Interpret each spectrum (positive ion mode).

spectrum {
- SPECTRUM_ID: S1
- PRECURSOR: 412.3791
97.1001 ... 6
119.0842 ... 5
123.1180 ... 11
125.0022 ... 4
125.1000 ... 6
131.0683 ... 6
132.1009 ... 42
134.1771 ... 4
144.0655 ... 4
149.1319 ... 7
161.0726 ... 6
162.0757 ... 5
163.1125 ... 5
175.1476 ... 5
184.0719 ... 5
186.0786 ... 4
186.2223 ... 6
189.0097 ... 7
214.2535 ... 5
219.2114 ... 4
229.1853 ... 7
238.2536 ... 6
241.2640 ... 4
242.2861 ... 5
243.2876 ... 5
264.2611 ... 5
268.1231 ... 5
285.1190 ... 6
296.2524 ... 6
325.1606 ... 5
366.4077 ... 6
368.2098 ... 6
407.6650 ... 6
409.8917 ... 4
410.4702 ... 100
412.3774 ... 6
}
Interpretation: Low-mass fragments fit 149.1319 C11H17+, 97.1001 C7H13+. Eluted at 570 s.

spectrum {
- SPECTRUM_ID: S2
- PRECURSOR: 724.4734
95.0834 ... 7
104.1034 ... 8
119.0843 ... 8 (C9H11+)
127.0442 ... 7
127.0868 ... 9
175.1399 ... 10
177.1080 ... 7
184.0991 ... 8
195.1045 ... 7
213.1496 ... 6
221.0963 ... 7 (C16H13O+)
233.0690 ... 6
264.2605 ... 6
264.2960 ... 8
307.9341 ... 9
310.2612 ... 7
313.3333 ... 7
314.3088 ... 6
347.2988 ... 7
361.2813 ... 8
396.2033 ... 7
401.8501 ... 6
406.2136 ... 7
425.0909 ... 6
437.1392 ... 10
437.1946 ... 100 (C24H30NaO6+)
438.1934 ... 42
439.2053 ... 15 (C24H32NaO6+)
454.1642 ... 9
477.1862 ... 7
479.7997 ... 7
531.1733 ... 6
545.8428 ... 7
574.5704 ... 7
602.2379 ... 7
711.7615 ... 7
}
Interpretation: Tentative composition C41H67NNaO8+. Another ion of the same compound would help confirm this. Confidence 0.67. Eluted at 364 s.

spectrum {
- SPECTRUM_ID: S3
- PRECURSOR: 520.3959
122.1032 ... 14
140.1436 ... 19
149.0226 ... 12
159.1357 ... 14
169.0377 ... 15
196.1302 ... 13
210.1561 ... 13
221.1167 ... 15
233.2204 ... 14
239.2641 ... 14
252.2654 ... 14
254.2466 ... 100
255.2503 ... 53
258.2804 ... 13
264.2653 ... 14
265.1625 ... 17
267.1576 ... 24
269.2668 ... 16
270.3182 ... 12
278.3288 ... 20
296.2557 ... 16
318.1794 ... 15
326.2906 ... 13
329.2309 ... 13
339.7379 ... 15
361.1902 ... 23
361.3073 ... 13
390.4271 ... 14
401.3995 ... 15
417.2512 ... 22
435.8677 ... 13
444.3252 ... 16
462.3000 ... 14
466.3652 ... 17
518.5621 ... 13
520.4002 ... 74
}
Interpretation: Mass differences fit 3 H2O to 466.3652. Low-mass fragments fit 140.1436 C9H18N+. Eluted at 556 s.

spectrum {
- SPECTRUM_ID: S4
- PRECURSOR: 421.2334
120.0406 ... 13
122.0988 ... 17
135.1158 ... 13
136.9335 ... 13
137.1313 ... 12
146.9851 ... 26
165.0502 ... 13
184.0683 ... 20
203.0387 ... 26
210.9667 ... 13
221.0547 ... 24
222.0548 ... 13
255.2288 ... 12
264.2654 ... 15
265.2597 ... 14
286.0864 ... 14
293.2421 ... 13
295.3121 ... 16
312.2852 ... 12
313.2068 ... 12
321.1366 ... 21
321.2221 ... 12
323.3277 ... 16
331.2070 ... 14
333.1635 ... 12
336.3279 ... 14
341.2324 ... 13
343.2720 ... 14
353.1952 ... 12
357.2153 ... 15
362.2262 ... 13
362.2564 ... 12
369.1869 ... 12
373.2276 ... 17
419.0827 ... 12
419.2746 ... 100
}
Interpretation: Tentative composition C18H39NaO7P+. A better scan would help confirm this. Much of the strong signal is not assigned to this ion. Eluted at 420 s.

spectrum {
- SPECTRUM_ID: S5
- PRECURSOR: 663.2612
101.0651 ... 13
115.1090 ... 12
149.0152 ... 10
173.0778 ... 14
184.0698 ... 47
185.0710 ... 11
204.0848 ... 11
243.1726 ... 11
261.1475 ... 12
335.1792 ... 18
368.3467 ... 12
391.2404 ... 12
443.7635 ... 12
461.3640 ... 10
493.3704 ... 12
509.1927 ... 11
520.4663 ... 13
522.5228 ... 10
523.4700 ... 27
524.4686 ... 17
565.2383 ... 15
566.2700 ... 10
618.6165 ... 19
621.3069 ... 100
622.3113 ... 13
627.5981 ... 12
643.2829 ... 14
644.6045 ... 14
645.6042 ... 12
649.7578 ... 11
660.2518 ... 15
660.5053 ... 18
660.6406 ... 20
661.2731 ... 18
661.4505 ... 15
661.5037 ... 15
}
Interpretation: Not annotated. Eluted at 565 s.

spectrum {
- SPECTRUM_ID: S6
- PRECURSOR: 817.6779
104.1172 ... 8
136.0717 ... 8
171.1138 ... 8
182.0112 ... 7
184.0717 ... 100 (C5H15NO4P+)
185.0753 ... 30
190.9664 ... 9
264.8705 ... 6
265.8452 ... 6
278.2816 ... 5 (C19H36N+)
284.0114 ... 11
286.9706 ... 8
303.0269 ... 7
319.2290 ... 7
321.2033 ... 9 (C19H29O4+)
341.2372 ... 13
366.1440 ... 7
385.0827 ... 9
396.8549 ... 6
449.0633 ... 6
499.9305 ... 8
531.9274 ... 5
586.7640 ... 5
596.7354 ... 11
601.0945 ... 6
623.1772 ... 7
636.4326 ... 13
642.3188 ... 8
658.5576 ... 6
682.6489 ... 5
684.1924 ... 11
687.3575 ... 6
687.9675 ... 8
692.4433 ... 6
789.1671 ... 11
799.6840 ... 7
}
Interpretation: A weak lead: PC O-38:2, C46H90NO7P, [M+NH4]+. A better scan would help confirm this. Confidence 0.69. Eluted at 811 s.

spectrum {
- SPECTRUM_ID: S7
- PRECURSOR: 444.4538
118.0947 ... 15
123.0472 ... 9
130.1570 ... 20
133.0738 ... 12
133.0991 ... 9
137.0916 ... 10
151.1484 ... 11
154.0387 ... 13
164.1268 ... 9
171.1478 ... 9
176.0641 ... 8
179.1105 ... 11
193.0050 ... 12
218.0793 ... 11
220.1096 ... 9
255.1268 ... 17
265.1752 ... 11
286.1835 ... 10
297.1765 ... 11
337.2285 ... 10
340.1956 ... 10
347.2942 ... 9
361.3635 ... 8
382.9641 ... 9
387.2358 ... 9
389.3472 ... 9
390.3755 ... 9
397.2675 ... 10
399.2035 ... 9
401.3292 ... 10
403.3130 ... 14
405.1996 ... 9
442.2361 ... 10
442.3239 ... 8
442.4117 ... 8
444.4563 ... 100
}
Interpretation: Tentative composition C31H58N+. Much of the strong signal is not assigned to this ion. Eluted at 771 s.

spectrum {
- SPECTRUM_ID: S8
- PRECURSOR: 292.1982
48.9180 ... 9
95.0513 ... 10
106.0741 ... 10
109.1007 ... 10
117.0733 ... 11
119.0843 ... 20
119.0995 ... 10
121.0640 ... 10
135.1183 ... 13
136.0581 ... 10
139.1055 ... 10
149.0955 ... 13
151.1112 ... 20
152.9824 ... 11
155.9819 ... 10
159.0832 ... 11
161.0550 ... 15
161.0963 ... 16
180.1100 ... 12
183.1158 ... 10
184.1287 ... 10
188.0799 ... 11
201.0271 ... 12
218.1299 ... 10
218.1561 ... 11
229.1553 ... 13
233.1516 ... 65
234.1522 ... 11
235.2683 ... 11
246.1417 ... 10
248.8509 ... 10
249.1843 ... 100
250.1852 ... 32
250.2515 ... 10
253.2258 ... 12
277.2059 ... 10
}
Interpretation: Low-mass fragments fit 109.1007 C8H13+. Eluted at 398 s.

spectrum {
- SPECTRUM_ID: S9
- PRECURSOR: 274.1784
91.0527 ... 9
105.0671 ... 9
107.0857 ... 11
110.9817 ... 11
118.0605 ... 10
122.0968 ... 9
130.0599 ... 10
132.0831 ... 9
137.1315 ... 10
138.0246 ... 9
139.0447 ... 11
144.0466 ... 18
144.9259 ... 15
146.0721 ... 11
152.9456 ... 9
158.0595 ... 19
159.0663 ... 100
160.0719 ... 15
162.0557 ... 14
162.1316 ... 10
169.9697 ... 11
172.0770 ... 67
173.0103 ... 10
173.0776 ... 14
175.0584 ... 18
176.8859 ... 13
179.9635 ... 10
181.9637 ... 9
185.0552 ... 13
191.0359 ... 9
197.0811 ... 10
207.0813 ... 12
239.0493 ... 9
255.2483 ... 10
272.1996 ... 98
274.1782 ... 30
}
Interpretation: Ion C17H24NO2+, likely [M+H]+ of C17H23NO2; structure open. Much of the strong signal is not assigned to this ion. Eluted at 370 s.

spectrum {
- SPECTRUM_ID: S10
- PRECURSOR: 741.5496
112.1194 ... 3
123.0826 ... 3
126.0511 ... 3
146.9804 ... 7
164.0072 ... 6
169.0996 ... 3
176.8696 ... 4
184.0719 ... 100 (C5H15NO4P+)
186.0773 ... 4
223.2352 ... 3
239.2301 ... 4
286.3015 ... 4
302.1769 ... 3
317.7007 ... 4
320.3318 ... 3
337.2700 ... 4
339.2835 ... 4
381.2966 ... 13
404.3040 ... 4
425.4223 ... 5
457.2911 ... 4
474.3496 ... 4
475.3806 ... 3
482.5286 ... 5 (C32H68NO+)
538.4914 ... 4
599.5104 ... 7
600.5247 ... 5
601.5113 ... 5
603.5343 ... 43
604.5355 ... 14
605.5362 ... 5
681.4824 ... 4 (C39H70O7P+ (C2H8N2 lost))
682.4781 ... 15 (C38H69NO7P+ (C3H9N lost))
683.4893 ... 14 (C38H70NO7P+•)
703.5054 ... 4
741.5452 ... 7 (C41H78N2O7P+ precursor)
}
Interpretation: Tentative composition C41H78N2O7P+. Eluted at 531 s.

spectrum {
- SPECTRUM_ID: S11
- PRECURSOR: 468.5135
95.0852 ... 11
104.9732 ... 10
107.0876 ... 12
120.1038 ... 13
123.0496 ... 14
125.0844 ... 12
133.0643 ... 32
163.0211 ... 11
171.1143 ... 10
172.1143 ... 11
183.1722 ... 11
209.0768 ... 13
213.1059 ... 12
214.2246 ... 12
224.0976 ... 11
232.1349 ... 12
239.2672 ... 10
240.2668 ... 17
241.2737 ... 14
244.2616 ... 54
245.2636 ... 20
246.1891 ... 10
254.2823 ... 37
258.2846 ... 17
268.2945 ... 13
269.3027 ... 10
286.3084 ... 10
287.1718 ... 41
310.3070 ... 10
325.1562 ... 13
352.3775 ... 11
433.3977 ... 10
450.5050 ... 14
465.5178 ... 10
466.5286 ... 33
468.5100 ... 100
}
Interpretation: Mass differences fit H2O to 450.5050. Low-mass fragments fit 95.0852 C7H11+. Eluted at 639 s.

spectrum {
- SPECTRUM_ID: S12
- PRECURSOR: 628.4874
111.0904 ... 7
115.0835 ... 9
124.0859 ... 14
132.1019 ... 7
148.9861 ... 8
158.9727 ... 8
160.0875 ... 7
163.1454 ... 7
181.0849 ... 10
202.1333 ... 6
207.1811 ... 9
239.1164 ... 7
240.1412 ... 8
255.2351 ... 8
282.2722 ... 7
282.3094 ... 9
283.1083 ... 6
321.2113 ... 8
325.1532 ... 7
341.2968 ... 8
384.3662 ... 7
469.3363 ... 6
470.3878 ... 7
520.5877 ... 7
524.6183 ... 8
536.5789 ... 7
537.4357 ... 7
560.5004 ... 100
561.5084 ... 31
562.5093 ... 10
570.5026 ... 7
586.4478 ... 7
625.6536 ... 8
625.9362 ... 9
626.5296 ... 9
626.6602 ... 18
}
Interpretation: Low-mass fragments fit 132.1019 C6H14NO2+, 124.0859 C6H10N3+. Eluted at 677 s.

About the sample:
Species: Homo sapiens
MS platform: maXis
Sample metadata: dose: pH 8.5; clinical group: cystic fibrosis; treatment: culture in medium at set pH; material: cystic fibrosis sputum
Data set: WinCF pH Experiment Dec 2015
